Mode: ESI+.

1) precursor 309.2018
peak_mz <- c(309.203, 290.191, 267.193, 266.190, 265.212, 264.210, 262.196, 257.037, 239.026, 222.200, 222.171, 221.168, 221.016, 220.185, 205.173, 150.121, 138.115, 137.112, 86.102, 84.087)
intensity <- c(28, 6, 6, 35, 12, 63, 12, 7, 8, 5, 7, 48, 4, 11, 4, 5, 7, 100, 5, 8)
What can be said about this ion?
Ion formula probably C16H26N3O3+. The selected precursor is its M+1 isotope peak. Elutes at 142 s.

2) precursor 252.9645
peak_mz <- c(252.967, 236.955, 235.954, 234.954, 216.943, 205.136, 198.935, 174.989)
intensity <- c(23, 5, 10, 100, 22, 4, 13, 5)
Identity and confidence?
Reads as inorganic or metal-containing ion. Elutes at 138 s.

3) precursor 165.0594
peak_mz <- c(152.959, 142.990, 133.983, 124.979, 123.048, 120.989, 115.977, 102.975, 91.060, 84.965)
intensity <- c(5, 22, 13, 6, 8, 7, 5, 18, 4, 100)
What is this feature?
Reads as inorganic or metal-containing ion. This scan alone may not settle the call. Elutes at 126 s.

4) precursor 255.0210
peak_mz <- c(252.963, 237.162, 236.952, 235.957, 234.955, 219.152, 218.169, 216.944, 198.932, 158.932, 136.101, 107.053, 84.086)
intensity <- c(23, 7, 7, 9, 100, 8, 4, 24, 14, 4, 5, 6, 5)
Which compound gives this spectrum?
Reads as inorganic or metal-containing ion. Elutes at 144 s.

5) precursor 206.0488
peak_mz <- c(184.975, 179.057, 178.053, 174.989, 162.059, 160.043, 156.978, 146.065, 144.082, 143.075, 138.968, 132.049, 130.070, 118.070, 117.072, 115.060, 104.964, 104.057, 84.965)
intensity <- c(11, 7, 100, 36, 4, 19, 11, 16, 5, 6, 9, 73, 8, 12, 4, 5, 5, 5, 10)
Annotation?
Neutral losses: CO to 178.053, CH2O2 to 160.043, C2H2O3 to 132.049. Formula: undetermined. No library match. Elutes at 144 s.

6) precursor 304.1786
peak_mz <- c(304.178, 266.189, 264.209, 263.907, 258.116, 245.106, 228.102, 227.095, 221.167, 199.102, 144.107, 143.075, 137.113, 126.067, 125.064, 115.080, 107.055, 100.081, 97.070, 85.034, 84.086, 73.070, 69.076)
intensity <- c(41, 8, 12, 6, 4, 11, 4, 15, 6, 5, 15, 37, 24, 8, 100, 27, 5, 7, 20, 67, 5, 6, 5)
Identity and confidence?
Composition C14H26NO6+; not identified further. Much of the strong signal is not assigned to this ion. Elutes at 145 s.

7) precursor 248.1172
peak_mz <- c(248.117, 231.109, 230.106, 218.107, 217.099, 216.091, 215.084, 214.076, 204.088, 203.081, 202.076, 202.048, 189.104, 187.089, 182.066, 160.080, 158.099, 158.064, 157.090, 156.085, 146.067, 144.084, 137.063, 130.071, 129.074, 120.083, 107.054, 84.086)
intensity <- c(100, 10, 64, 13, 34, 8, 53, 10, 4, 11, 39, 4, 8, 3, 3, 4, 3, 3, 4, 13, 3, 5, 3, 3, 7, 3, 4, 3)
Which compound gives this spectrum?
Neutral losses: H2O to 230.106, CH2O to 218.107, CH4O to 216.091, C2H6O to 202.076. Formula: undetermined. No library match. Elutes at 149 s.

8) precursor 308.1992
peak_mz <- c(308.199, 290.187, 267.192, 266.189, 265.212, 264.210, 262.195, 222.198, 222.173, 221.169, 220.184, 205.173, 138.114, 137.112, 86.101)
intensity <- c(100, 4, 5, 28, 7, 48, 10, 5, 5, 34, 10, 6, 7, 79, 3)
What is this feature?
Ion formula probably C16H26N3O3+. This scan alone may not settle the call. Elutes at 148 s.

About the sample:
Source: Mus musculus
MS platform: impact
Preparation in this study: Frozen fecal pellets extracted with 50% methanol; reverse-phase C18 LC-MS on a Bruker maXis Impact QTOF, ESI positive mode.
Time: day 7 post-infection
Infection phase: post
Method: LC-MS C18 positive ESI, maXis Impact
Extract: 50% methanol
Latitude and longitude as deposited: 32.84 N, 117.26 W
Health: Chagas disease (infected)
Material: feces
Treatment: Trypanosoma cruzi infection (CL+Luc)
Keywords: Chagas, fecal, Trypanosoma cruzi
Repository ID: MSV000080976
